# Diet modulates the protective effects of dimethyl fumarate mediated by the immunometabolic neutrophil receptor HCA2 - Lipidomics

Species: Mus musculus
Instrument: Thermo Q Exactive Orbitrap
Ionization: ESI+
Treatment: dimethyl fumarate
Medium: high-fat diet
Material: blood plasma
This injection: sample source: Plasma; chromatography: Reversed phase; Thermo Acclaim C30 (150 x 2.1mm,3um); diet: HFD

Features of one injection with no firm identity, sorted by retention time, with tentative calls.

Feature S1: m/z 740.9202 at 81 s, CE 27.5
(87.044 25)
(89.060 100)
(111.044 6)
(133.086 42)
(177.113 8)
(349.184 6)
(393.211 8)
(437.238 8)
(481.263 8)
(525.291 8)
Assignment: Reads as multiply charged ion. This ion alone may not settle the call. Estimated probability 0.90.

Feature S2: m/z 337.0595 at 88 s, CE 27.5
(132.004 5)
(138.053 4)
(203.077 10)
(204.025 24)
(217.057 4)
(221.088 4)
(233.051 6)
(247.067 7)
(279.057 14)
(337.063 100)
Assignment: Formula: undetermined. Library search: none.

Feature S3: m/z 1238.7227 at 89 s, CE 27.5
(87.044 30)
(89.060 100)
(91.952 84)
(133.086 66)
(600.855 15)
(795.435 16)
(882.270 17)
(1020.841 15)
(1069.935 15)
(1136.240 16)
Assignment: Small ions: 89.060 C4H9O2+, 87.044 C4H7O2+. Formula: undetermined. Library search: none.

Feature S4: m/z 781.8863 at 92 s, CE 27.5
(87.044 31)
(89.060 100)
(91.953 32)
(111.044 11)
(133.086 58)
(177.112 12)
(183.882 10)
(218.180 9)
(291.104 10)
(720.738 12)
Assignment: Small ions: 89.060 C4H9O2+, 87.044 C4H7O2+. Formula: undetermined. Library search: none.

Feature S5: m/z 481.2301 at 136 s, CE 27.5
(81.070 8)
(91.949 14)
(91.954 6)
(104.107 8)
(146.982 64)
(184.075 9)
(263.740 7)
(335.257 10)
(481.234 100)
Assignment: Small ions: 104.107 C5H14NO+, 81.070 C6H9+. Formula: undetermined. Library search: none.

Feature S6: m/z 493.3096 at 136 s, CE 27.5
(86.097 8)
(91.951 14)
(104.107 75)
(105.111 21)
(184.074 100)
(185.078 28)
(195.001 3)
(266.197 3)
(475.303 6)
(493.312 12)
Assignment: Small ions: 104.107 C5H14NO+, 86.097 C5H12N+. Formula: undetermined. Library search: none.

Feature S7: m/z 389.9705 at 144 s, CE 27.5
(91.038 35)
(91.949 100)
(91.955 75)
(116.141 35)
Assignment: Reads as inorganic or metal-containing ion. Estimated probability 0.65.

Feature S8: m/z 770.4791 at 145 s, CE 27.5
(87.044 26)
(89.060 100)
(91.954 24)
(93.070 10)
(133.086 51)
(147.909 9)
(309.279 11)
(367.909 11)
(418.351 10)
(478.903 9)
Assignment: Small ions: 93.070 C7H9+, 89.060 C4H9O2+, 87.044 C4H7O2+. Formula: undetermined. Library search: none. The spectrum may be mixed.

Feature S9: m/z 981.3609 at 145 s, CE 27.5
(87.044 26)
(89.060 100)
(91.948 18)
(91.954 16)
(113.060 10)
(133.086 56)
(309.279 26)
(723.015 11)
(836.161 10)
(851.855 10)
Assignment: Small ions: 89.060 C4H9O2+, 87.044 C4H7O2+. Formula: undetermined. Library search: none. The spectrum may be mixed.

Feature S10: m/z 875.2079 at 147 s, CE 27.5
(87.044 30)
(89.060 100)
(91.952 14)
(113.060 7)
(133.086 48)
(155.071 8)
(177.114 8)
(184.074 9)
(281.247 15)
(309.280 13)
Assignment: Small ions: 89.060 C4H9O2+, 87.044 C4H7O2+. Formula: undetermined. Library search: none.

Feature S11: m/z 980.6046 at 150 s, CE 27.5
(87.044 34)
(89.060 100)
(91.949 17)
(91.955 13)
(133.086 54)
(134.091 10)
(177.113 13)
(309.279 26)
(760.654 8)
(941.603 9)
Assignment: Small ions: 89.060 C4H9O2+, 87.044 C4H7O2+. Formula: undetermined. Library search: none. The spectrum may be mixed.

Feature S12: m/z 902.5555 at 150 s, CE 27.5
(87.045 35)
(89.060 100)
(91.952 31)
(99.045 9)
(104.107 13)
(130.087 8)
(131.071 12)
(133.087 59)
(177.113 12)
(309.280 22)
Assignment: Small ions: 130.087 C6H12NO2+, 104.107 C5H14NO+, 89.060 C4H9O2+, 87.045 C4H7O2+. Formula: undetermined. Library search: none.

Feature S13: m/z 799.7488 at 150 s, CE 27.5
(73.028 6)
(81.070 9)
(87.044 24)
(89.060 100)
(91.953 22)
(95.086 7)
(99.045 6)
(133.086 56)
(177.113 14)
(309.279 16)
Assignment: Small ions: 95.086 C7H11+, 89.060 C4H9O2+, 87.044 C4H7O2+, 81.070 C6H9+, 73.028 C3H5O2+. Formula: undetermined. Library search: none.

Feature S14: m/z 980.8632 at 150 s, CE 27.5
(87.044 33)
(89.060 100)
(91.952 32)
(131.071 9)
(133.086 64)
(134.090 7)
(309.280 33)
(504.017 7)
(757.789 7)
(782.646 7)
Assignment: Ion formula probably C63H114NO6+. The spectrum may be mixed.
Fragment ions: 87.044 = C4H7O2+ | 131.071 = C6H11O3+ | 309.280 = C20H37O2+

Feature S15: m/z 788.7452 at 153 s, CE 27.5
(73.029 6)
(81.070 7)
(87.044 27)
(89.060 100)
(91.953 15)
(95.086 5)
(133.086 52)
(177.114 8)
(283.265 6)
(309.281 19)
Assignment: Small ions: 95.086 C7H11+, 89.060 C4H9O2+, 87.044 C4H7O2+, 81.070 C6H9+, 73.029 C3H5O2+. Formula: undetermined. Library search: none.

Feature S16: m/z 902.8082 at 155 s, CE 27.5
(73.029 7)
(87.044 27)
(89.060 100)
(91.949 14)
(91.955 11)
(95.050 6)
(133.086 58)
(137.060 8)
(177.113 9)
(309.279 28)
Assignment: Small ions: 89.060 C4H9O2+, 87.044 C4H7O2+, 73.029 C3H5O2+. Formula: undetermined. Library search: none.

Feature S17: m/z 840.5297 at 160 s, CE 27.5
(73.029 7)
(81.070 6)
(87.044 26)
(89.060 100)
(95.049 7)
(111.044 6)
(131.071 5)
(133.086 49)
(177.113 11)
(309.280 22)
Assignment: Small ions: 89.060 C4H9O2+, 87.044 C4H7O2+, 81.070 C6H9+, 73.029 C3H5O2+. Formula: undetermined. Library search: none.

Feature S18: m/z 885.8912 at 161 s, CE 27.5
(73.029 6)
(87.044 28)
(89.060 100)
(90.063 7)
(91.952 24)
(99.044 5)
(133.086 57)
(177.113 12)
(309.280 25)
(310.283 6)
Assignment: Small ions: 89.060 C4H9O2+, 87.044 C4H7O2+, 73.029 C3H5O2+. Formula: undetermined. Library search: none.

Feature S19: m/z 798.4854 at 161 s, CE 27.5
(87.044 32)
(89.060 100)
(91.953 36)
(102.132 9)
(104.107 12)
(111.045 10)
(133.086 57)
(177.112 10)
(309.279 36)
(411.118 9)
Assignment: Small ions: 104.107 C5H14NO+, 89.060 C4H9O2+, 87.044 C4H7O2+. Formula: undetermined. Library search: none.

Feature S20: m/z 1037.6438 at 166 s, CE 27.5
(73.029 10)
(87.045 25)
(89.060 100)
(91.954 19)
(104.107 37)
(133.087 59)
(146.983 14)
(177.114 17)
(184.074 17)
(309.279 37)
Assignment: Small ions: 104.107 C5H14NO+, 89.060 C4H9O2+, 87.045 C4H7O2+, 73.029 C3H5O2+. Formula: undetermined. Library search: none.

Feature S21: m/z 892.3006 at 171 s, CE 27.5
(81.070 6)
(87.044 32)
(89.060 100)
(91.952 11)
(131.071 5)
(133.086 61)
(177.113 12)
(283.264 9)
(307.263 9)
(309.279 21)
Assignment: Small ions: 89.060 C4H9O2+, 87.044 C4H7O2+, 81.070 C6H9+. Formula: undetermined. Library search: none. The spectrum may be mixed.

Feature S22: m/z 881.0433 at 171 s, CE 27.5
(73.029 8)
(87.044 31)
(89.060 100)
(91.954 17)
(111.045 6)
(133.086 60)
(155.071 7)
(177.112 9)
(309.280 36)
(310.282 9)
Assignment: Small ions: 89.060 C4H9O2+, 87.044 C4H7O2+, 73.029 C3H5O2+. Formula: undetermined. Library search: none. The spectrum may be mixed.

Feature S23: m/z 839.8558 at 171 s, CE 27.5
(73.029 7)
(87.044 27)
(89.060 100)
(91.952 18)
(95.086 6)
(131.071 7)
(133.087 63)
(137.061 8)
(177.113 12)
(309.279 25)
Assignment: Small ions: 95.086 C7H11+, 89.060 C4H9O2+, 87.044 C4H7O2+, 73.029 C3H5O2+. Formula: undetermined. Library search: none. The spectrum may be mixed.

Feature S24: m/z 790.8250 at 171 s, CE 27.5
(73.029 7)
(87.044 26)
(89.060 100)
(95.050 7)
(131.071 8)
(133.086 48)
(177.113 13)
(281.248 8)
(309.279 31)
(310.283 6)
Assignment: Small ions: 89.060 C4H9O2+, 87.044 C4H7O2+, 73.029 C3H5O2+. Formula: undetermined. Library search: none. The spectrum may be mixed.

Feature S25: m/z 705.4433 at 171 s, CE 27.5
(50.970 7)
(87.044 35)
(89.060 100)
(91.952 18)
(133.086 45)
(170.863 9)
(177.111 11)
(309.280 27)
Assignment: Small ions: 89.060 C4H9O2+, 87.044 C4H7O2+. Formula: undetermined. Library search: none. The spectrum may be mixed.

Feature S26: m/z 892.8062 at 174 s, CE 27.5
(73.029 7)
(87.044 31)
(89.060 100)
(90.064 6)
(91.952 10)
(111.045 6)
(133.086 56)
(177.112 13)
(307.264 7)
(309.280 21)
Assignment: Small ions: 89.060 C4H9O2+, 87.044 C4H7O2+, 73.029 C3H5O2+. Formula: undetermined. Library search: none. The spectrum may be mixed.

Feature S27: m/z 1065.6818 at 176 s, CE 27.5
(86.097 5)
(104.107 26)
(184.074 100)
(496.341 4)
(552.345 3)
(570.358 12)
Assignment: Small ions: 104.107 C5H14NO+, 86.097 C5H12N+. Formula: undetermined. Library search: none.

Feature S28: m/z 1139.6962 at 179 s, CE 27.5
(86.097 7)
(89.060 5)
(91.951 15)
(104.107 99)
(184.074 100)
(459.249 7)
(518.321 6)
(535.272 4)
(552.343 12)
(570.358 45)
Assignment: Small ions: 104.107 C5H14NO+, 86.097 C5H12N+. Formula: undetermined. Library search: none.

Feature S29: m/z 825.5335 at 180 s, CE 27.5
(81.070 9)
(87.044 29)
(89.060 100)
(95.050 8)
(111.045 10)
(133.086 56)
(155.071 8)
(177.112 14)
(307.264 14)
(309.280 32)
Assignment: Small ions: 89.060 C4H9O2+, 87.044 C4H7O2+, 81.070 C6H9+. Formula: undetermined. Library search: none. The spectrum may be mixed.

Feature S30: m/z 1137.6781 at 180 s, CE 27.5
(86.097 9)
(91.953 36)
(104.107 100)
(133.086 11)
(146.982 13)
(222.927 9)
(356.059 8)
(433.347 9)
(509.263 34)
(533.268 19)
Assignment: Small ions: 104.107 C5H14NO+, 86.097 C5H12N+. Formula: undetermined. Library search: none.

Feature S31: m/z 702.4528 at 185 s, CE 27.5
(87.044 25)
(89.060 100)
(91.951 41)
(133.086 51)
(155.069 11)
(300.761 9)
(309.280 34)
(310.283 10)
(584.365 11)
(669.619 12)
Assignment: Small ions: 89.060 C4H9O2+, 87.044 C4H7O2+. Formula: undetermined. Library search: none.

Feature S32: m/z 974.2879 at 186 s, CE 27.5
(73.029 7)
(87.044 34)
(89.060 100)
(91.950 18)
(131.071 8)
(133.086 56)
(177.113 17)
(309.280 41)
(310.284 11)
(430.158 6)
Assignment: Small ions: 89.060 C4H9O2+, 87.044 C4H7O2+, 73.029 C3H5O2+. Formula: undetermined. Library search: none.

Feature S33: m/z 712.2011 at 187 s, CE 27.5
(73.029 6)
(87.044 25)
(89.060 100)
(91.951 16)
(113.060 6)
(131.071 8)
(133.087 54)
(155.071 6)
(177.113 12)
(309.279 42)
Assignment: Small ions: 89.060 C4H9O2+, 87.044 C4H7O2+, 73.029 C3H5O2+. Formula: undetermined. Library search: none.

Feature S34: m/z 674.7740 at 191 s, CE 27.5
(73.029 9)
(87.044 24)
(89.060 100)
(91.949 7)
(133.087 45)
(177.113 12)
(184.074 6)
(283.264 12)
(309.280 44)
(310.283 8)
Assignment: Small ions: 89.060 C4H9O2+, 87.044 C4H7O2+, 73.029 C3H5O2+. Formula: undetermined. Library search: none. The spectrum may be mixed.
